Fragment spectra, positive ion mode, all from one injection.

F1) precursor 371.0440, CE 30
91.0577 6 | 123.0441 23 = C7H7O2+ | 139.0393 100 = C7H7O3+ |
147.0443 22 = C9H7O2+ | 151.0391 5 = C8H7O3+ | 163.0394 6 = C9H7O3+ |
165.0549 11 = C9H9O3+ | 197.7831 5 | 203.0013 10 = C7H7O5S+ |
207.0658 6 = C11H11O4+ | 291.0856 11 | 371.0472 9 = precursor
-> Likely formula C15H14O9S ([M+H]+, ion C15H15O9S+). Class: Flavonoids. Elutes at 2.5 min.
Chance of each structure for C15H14O9S [M+H]+: Catechin 3'-sulfate, O=S(=O)(O)Oc1cc(C2Oc3cc(O)cc(O)c3CC2O)ccc1O (6%); Catechin 4'-sulfate, O=S(=O)(O)Oc1ccc(C2Oc3cc(O)cc(O)c3CC2O)cc1O (4%); none of these (90%)

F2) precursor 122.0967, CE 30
79.0543 1 = C6H7+ | 81.0700 1 = C6H9+ | 122.0967 100 = precursor
-> The ion is C8H12N+. A better scan would help confirm this. Elutes at 2.5 min.

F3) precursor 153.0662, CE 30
92.0497 3 = C6H6N+ | 107.0855 2 | 111.0802 2 |
136.0393 5 = C7H6NO2+ | 153.0663 100 = precursor
-> [M+H]+ of C7H8N2O2, probably N1-Methyl-4-pyridone-3-carboxamide, Cn1ccc(=O)c(C(N)=O)c1. Class: Pyridines and derivatives. Elutes at 2.5 min.
Chance of each structure for C7H8N2O2 [M+H]+: N1-Methyl-4-pyridone-3-carboxamide, Cn1ccc(=O)c(C(N)=O)c1 (75%); 3,4-Diaminobenzoic acid, Nc1ccc(C(=O)O)cc1N (8%); 4-Hydrazinobenzoic acid, NNc1ccc(C(=O)O)cc1 (5%); none of these (12%)

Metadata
Sample origin: Homo sapiens
Mass spectrometer: Thermo Q Exactive Plus Orbitrap
Run details: time: time point 6; method: HILIC, positive mode; material: jejunum lumen supernatant; factor: Time point 6
Dataset: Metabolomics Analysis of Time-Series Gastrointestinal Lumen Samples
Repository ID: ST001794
